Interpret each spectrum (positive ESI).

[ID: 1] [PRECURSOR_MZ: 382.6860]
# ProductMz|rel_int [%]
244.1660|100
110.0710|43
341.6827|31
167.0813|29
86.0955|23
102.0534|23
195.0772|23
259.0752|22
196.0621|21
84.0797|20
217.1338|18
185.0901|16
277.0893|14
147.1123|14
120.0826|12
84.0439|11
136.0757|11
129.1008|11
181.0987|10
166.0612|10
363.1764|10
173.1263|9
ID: Fragments with one fitting formula: 102.0534 C4H8NO2+, 86.0955 C5H12N+, 84.0797 C5H10N+, 84.0439 C4H6NO+. Possible markers: 86.0955 (leucine or isoleucine immonium), 84.0797 (lysine or pipecolate immonium). Formula: undetermined. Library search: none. RT = 2.2 min

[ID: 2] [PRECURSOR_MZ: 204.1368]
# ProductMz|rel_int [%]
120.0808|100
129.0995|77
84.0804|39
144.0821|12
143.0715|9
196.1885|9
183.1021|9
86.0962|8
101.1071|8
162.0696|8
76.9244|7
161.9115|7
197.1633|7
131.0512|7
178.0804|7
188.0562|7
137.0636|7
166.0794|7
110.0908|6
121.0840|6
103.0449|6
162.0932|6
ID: Fragments with one fitting formula: 120.0808 C8H10N+, 86.0962 C5H12N+, 84.0804 C5H10N+. Possible markers: 120.0808 (phenylalanine immonium), 84.0804 (lysine or pipecolate immonium). Formula: undetermined. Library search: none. RT = 2.2 min

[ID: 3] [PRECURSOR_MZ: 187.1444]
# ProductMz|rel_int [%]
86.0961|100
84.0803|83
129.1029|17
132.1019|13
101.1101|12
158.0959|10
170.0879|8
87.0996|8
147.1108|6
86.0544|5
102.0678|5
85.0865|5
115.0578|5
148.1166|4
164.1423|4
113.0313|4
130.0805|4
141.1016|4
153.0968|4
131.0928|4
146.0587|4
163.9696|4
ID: Ion C9H19N2O2+, likely [M+H]+ of C9H18N2O2; structure open. Confidence 0.80. RT = 2.3 min.
Peak assignments: 141.1016 C7H13N2O+ loss of C2H6O | 132.1019 C6H14NO2+ loss of C3H5N | 129.1029 C6H13N2O+ loss of C3H6O | 86.0961 C5H12N+ | 84.0803 C5H10N+

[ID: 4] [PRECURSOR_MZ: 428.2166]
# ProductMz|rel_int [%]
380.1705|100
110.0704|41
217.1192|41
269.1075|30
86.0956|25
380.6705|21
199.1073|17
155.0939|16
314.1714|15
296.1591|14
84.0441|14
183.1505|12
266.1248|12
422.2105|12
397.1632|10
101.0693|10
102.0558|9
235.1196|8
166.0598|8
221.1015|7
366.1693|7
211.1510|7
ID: Fragments with one fitting formula: 102.0558 C4H8NO2+, 86.0956 C5H12N+, 84.0441 C4H6NO+. Possible markers: 86.0956 (leucine or isoleucine immonium). Formula: undetermined. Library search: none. RT = 2.3 min

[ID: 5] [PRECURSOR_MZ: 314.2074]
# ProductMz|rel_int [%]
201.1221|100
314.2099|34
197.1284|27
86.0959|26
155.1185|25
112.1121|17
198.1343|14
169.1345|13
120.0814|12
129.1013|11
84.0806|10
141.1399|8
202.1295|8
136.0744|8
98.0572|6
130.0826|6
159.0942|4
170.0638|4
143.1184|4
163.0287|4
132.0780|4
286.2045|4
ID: Composition C15H28N3O4+; not identified further. This scan alone may not settle the call. Confidence 0.95. RT = 2.3 min.
Peak assignments: 314.2099 C15H28N3O4+ (precursor) | 201.1221 C9H17N2O3+ | 197.1284 C10H17N2O2+ | 155.1185 C8H15N2O+ | 136.0744 C8H10NO+ | 129.1013 C6H13N2O+ | 120.0814 C8H10N+ | 112.1121 C7H14N+ | 86.0959 C5H12N+ | 84.0806 C5H10N+

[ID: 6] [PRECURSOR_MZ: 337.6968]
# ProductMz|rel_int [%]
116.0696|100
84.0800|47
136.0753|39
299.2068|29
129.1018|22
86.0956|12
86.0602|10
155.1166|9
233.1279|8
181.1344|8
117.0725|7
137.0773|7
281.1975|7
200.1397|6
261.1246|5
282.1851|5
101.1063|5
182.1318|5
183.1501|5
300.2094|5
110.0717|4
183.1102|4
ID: Fragments with one fitting formula: 116.0696 C5H10NO2+, 86.0956 C5H12N+, 86.0602 C4H8NO+, 84.0800 C5H10N+. Possible markers: 84.0800 (lysine or pipecolate immonium). Formula: undetermined. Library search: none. RT = 2.3 min

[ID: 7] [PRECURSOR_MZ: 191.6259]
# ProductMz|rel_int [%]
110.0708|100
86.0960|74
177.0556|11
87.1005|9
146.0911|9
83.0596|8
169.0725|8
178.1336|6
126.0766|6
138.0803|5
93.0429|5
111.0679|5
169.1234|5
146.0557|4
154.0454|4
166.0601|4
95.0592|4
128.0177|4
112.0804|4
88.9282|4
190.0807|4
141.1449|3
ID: Formula: undetermined. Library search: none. RT = 2.3 min

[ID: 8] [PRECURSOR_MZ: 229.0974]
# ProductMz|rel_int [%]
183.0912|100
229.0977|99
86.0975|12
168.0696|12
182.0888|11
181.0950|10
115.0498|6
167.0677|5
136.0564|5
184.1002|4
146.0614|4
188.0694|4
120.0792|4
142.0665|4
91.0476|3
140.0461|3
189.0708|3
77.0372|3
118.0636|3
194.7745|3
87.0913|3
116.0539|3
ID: Ion C13H13N2O2+, likely [M+H]+ of C13H12N2O2; structure open. Confidence 0.84. RT = 2.3 min.
Peak assignments: 229.0977 C13H13N2O2+ (precursor) | 183.0912 C12H11N2+ loss of CH2O2 | 115.0498 C4H7N2O2+
Structure candidates for C13H12N2O2 [M+H]+, most likely first: CC1=NC(C(=O)O)Cc2c1[nH]c1ccccc21: 0.07 | 1,4,10,10a-tetrahydrophenazine-1-carboxylic acid, O=C(O)C1C=CCC2=Nc3ccccc3NC21: 0.04 | none of these: 0.89

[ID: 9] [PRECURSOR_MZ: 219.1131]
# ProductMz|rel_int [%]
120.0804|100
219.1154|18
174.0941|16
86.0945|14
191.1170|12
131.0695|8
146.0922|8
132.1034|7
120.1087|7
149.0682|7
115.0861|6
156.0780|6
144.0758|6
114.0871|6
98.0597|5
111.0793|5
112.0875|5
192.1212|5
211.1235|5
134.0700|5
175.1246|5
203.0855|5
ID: Ion C12H15N2O2+, likely [M+H]+ of C12H14N2O2; structure open. Confidence 0.85. RT = 2.3 min.
Peak assignments: 191.1170 C11H15N2O+ loss of CO | 120.0804 C8H10N+ loss of C4H5NO2 | 115.0861 C5H11N2O+ | 111.0793 C7H11O+ | 98.0597 C5H8NO+

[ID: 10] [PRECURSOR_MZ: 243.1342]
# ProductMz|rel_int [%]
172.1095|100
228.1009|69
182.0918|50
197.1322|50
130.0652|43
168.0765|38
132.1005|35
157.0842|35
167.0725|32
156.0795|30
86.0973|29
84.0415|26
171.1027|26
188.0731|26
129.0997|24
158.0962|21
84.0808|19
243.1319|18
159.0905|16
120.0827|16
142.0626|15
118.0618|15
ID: Ion C11H19N2O4+, likely [M+H]+ of C11H18N2O4; structure open. Class: Carboxylic acids and derivatives. This scan alone may not settle the call. Confidence 0.88. RT = 2.3 min.
Peak assignments: 243.1319 C11H19N2O4+ (precursor) | 182.0918 C10H14O3+• | 168.0765 C9H12O3+• | 159.0905 C10H11N2+ loss of CH8O4 | 157.0842 C8H13O3+ loss of C3H6N2O | 132.1005 C6H14NO2+ | 130.0652 C9H8N+ | 86.0973 C5H12N+ | 84.0808 C5H10N+
Structure candidates for C11H18N2O4 [M+H]+, most likely first: Pyroglutamylleucine, CC(C)CC(NC(=O)C1CCC(=O)N1)C(=O)O: 0.18 | PyroglutamylIsoleucine, CCC(C)C(NC(=O)C1CCC(=O)N1)C(=O)O: 0.04 | 2-[(5-oxopyrrolidine-2-carbonyl)amino]hexanoic acid, CCCCC(NC(=O)C1CCC(=O)N1)C(=O)O: 0.03 | none of these: 0.75

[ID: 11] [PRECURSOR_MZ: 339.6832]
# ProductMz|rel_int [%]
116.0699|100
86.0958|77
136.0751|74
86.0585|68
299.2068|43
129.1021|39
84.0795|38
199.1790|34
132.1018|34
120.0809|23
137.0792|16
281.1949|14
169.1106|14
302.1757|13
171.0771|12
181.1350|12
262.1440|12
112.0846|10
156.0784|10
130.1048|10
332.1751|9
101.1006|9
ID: Fragments with one fitting formula: 120.0809 C8H10N+, 116.0699 C5H10NO2+, 86.0958 C5H12N+, 84.0795 C5H10N+. Possible markers: 120.0809 (phenylalanine immonium), 86.0958 (leucine or isoleucine immonium), 84.0795 (lysine or pipecolate immonium). Formula: undetermined. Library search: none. RT = 2.3 min

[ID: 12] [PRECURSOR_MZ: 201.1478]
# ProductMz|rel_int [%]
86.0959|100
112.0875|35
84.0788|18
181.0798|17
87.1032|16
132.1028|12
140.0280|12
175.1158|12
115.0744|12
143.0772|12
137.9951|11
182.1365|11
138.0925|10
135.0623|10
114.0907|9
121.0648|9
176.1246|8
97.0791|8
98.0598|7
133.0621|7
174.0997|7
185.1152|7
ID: Formula: undetermined. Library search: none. RT = 2.3 min

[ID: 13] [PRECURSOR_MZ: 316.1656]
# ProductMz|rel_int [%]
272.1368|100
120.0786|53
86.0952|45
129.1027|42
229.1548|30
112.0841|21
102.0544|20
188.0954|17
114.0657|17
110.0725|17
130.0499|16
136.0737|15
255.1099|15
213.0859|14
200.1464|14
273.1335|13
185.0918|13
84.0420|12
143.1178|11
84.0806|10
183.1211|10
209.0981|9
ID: Ion formula probably C17H22N3O3+. Confidence 0.51. RT = 2.3 min.
Peak assignments: 273.1335 C16H19NO3+• | 272.1368 C15H18N3O2+ loss of C2H4O | 185.0918 C8H13N2O3+ | 143.1178 C7H15N2O+ | 130.0499 C5H8NO3+ | 129.1027 C6H13N2O+ | 114.0657 C4H8N3O+ | 102.0544 C4H8NO2+ | 86.0952 C5H12N+ | 84.0806 C5H10N+

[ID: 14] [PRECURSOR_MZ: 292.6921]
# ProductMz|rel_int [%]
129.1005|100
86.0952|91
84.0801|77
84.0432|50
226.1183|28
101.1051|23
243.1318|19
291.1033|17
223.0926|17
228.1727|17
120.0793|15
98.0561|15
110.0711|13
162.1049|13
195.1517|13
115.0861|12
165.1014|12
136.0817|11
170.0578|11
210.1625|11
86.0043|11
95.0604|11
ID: Fragments with one fitting formula: 86.0952 C5H12N+, 84.0801 C5H10N+. Possible markers: 86.0952 (leucine or isoleucine immonium), 84.0801 (lysine or pipecolate immonium). Formula: undetermined. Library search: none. RT = 2.4 min

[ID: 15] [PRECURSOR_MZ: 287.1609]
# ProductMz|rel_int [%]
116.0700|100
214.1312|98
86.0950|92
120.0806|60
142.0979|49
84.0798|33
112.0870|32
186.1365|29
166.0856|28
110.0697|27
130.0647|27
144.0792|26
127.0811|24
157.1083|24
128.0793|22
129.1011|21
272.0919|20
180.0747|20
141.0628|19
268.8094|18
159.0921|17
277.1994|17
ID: Precursor loses C8H13NO5 to 84.0798. Fragments with one fitting formula: 120.0806 C8H10N+, 116.0700 C5H10NO2+, 86.0950 C5H12N+, 84.0798 C5H10N+. Possible markers: 120.0806 (phenylalanine immonium), 86.0950 (leucine or isoleucine immonium), 84.0798 (lysine or pipecolate immonium). Formula: undetermined. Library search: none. RT = 2.4 min

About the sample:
Study organism: Homo sapiens
Acquired on: maXis
Preparation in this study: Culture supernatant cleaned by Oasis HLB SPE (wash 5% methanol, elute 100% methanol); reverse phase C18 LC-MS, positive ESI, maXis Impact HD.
Sample metadata: medium: reinforced clostridial medium; extract: SPE, 100% methanol elution; setting: anaerobic; material: culture supernatant; method: C18 reverse phase, positive ESI, maXis Impact HD
Dataset: HMP cultures full set
